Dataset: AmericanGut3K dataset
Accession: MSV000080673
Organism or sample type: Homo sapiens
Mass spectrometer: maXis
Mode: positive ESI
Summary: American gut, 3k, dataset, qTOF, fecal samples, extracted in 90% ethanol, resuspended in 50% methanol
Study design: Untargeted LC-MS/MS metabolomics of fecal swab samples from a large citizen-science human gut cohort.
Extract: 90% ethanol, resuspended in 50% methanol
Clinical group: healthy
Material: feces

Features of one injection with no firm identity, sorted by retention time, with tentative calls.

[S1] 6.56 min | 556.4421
85.1009 10 C6H13+
89.0596 32 C4H9O2+
127.1497 3
133.0851 23 C6H13O3+
169.1948 5 C12H25+
177.1130 16 C8H17O4+
221.1406 4
257.2468 3 C16H33O2+
301.2723 5 C18H37O3+
371.2288 5 C16H35O9+
539.4155 64 C28H59O9+ (NH3 lost)
540.4203 19
541.4237 4
556.4413 100 C28H62NO9+ (precursor)
Interpretation: Tentatively Octaethylene glycol monododecyl ether, CCCCCCCCCCCCOCCOCCOCCOCCOCCOCCOCCOCCO or a related isomer (C28H58O9, [M+NH4]+).
Ranked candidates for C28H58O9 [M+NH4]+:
- 63% Octaethylene glycol monododecyl ether, CCCCCCCCCCCCOCCOCCOCCOCCOCCOCCOCCOCCO
- 37% other

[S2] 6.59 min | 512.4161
85.1012 6 C6H13+
89.0605 32 C4H9O2+
133.0866 27 C6H13O3+
134.0883 4
169.1941 5 C12H25+
177.1140 15 C11H15NO+•
221.1396 5 C10H21O5+
257.2490 12 C16H33O2+
301.2730 11
327.2017 19 C14H31O8+
495.3883 100 C26H55O8+ (NH3 lost)
496.3922 29
497.3896 6
512.4156 84 C26H58NO8+ (precursor)
Interpretation: Tentatively Dodecylheptaglycol, CCCCCCCCCCCCOCCOCCOCCOCCOCCOCCOCCO or a related isomer (C26H54O8, [M+NH4]+). Class: Organooxygen compounds.
Ranked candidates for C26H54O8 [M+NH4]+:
- 69% Dodecylheptaglycol, CCCCCCCCCCCCOCCOCCOCCOCCOCCOCCOCCO
- 31% other

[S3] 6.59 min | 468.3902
85.1013 4
89.0598 25
133.0859 18
169.1942 5 C12H25+
177.1114 13
213.2215 4 C14H29O+
221.1409 3
257.2495 6
283.1757 18 C12H27O7+
301.2745 4
407.3332 3
451.3639 100 C24H51O7+ (NH3 lost)
452.3699 30
468.3912 34 C24H54NO7+ (precursor)
Interpretation: [M+NH4]+ of C24H50O7; probably Hexaethylene glycol monododecyl ether, CCCCCCCCCCCCOCCOCCOCCOCCOCCOCCO or a near isomer.
Ranked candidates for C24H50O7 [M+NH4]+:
- 70% Hexaethylene glycol monododecyl ether, CCCCCCCCCCCCOCCOCCOCCOCCOCCOCCO
- 30% other

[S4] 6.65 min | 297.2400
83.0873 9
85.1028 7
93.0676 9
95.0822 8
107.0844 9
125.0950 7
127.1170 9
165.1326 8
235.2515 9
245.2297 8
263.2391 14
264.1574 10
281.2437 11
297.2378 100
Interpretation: Unknown.

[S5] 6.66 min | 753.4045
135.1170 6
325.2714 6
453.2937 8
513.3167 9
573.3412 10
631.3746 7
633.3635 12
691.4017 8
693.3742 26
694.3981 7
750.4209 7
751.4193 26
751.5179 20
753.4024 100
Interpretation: Neutral losses: C6H12O6 to 573.3412. Low-mass fragments fit 135.1170 C10H15+.

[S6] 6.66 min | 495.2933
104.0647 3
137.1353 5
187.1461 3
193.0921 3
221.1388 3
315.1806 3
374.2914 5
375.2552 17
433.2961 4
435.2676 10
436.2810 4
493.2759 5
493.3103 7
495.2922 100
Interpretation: Best ion formula, uncertain: C25H44NaO8+. This scan alone may not settle the call.

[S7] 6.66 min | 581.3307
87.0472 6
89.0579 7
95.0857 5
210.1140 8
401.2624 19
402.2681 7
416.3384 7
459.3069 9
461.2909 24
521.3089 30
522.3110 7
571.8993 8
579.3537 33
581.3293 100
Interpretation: Best ion formula, uncertain: C31H49O10+. This scan alone may not settle the call.

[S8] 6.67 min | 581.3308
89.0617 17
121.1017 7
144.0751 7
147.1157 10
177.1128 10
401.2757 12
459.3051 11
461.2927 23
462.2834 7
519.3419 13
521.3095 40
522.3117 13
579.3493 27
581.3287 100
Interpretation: Best ion formula, uncertain: C31H49O10+. This scan alone may not settle the call.

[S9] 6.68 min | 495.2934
123.1176 3 C9H15+
133.0826 5
145.1054 3
166.0854 3
229.1191 3 C13H18NaO2+
252.0548 4
308.0133 4
315.2259 9
333.2036 3 C18H30NaO4+
375.2527 17
435.2699 23 C23H40NaO6+ (C2H4O2 lost)
436.2889 5
493.3073 10
495.2932 100 C25H44NaO8+ (precursor)
Interpretation: Ion C25H44NaO8+, likely [M+Na]+ of C25H44O8; structure open. This scan alone may not settle the call.

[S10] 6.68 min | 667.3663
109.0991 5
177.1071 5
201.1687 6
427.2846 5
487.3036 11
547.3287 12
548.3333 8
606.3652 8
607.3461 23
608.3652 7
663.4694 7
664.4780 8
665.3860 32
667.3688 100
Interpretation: Neutral losses: C2H4O2 to 607.3461, C6H12O6 to 487.3036.

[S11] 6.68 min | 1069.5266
185.1341 8
227.1802 8 C17H23+
710.4103 6
769.4120 14 C41H62NaO12+
770.4106 6
829.4310 9
830.4358 6
949.4667 9
1007.5026 9
1009.4948 15 C49H78NaO20+ (C2H4O2 lost)
1010.4926 9
1010.5338 8
1067.5388 43
1069.5227 100 C51H82NaO22+ (precursor)
Interpretation: Best ion formula, uncertain: C51H82NaO22+. This scan alone may not settle the call.

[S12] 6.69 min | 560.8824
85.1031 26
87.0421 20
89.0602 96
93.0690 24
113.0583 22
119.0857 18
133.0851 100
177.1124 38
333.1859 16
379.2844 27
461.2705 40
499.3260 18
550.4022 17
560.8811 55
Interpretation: Low-mass fragments fit 119.0857 C9H11+, 93.0690 C7H9+, 89.0602 C4H9O2+.

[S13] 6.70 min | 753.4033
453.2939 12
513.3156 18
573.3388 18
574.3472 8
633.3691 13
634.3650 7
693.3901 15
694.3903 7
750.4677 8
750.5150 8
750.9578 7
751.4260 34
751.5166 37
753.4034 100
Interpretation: Neutral losses: C6H12O6 to 573.3388.

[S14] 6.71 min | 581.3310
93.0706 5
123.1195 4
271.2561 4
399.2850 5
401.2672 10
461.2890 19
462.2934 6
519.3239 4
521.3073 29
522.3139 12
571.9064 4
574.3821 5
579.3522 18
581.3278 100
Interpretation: Best ion formula, uncertain: C31H49O10+. This scan alone may not settle the call.

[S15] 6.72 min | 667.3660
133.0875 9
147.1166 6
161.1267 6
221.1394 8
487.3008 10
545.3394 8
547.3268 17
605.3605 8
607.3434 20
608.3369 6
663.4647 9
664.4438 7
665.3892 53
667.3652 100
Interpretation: Neutral losses: C2H4O2 to 607.3434, C6H12O6 to 487.3008. Low-mass fragments fit 147.1166 C11H15+.

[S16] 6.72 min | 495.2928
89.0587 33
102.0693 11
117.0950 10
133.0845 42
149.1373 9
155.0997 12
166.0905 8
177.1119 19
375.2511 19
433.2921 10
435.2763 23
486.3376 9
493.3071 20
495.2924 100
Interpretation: Best ion formula, uncertain: C25H44NaO8+.

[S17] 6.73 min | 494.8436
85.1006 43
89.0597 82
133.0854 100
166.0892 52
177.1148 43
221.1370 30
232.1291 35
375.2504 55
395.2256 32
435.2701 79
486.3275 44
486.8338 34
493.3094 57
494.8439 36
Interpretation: Low-mass fragments fit 89.0597 C4H9O2+, 85.1006 C6H13+.

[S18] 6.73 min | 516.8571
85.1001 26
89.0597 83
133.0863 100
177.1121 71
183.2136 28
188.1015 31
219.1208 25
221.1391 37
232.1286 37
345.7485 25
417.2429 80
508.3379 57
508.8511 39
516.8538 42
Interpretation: Low-mass fragments fit 133.0863 C6H13O3+, 89.0597 C4H9O2+.

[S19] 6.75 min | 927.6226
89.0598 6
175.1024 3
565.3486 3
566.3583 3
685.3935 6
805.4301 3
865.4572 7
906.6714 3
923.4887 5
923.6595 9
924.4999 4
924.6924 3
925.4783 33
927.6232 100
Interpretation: Low-mass fragments fit 89.0598 C4H9O2+.

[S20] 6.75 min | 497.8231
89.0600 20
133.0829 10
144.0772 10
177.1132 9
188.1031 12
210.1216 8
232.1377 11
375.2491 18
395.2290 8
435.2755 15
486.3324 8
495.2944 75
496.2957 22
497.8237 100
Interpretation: Low-mass fragments fit 89.0600 C4H9O2+.

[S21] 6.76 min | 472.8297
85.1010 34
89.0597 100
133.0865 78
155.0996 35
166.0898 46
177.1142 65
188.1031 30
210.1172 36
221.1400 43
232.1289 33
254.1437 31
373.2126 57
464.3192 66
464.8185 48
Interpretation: Low-mass fragments fit 133.0865 C6H13O3+, 89.0597 C4H9O2+, 85.1010 C6H13+.

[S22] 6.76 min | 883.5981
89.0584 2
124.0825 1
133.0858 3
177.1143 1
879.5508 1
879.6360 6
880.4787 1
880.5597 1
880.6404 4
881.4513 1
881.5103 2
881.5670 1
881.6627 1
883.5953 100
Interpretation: Best ion formula, uncertain: C43H88NaO16+. This ion alone may not settle the call.

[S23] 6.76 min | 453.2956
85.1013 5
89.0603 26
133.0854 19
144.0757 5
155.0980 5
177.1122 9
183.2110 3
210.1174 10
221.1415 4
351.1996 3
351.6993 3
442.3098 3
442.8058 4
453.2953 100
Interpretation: Low-mass fragments fit 144.0757 C5H10N3O2+, 89.0603 C4H9O2+, 85.1013 C6H13+.

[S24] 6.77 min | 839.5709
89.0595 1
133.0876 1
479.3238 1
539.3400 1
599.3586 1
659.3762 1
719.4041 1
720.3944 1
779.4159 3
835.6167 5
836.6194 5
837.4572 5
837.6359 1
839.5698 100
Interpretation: Best ion formula, uncertain: C41H84NaO15+. This ion alone may not settle the call.

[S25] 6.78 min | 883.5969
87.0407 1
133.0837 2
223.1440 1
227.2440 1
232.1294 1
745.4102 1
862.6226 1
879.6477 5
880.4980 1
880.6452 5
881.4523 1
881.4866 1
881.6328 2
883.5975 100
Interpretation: Best ion formula, uncertain: C43H88NaO16+. This ion alone may not settle the call.

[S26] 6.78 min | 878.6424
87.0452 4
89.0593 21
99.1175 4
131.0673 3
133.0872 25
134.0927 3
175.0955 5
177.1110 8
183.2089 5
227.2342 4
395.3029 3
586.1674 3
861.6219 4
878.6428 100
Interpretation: Best ion formula, uncertain: C43H92NO16+. This scan alone may not settle the call.

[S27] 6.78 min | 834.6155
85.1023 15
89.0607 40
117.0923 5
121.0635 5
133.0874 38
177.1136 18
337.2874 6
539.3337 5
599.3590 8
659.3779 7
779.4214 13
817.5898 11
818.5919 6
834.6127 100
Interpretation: Best ion formula, uncertain: C41H88NO15+. This scan alone may not settle the call.

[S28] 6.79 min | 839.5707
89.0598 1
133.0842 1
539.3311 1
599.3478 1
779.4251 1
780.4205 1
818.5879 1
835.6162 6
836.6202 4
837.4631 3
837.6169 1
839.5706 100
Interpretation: Best ion formula, uncertain: C41H84NaO15+. This ion alone may not settle the call.

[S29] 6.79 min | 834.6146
85.1015 5 C6H13+
87.0456 4
89.0605 22 C4H9O2+
99.1167 5 C7H15+
127.1476 4 C9H19+
131.0705 4 C6H11O3+
133.0867 34 C6H13O3+
177.1107 11
227.2402 5
271.2635 4 C17H35O2+
779.4178 10
817.5974 4
818.5951 8
834.6115 100 C41H88NO15+ (precursor)
Interpretation: Best ion formula, uncertain: C41H88NO15+.
Ranked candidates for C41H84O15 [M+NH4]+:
- 32% CCCCCCCCCCCCCOCCOCCOCCOCCOCCOCCOCCOCCOCCOCCOCCOCCOCCOCCO
- 5% CC(C)CCCCCCCCCCOCCOCCOCCOCCOCCOCCOCCOCCOCCOCCOCCOCCOCCOCCO
- 63% other
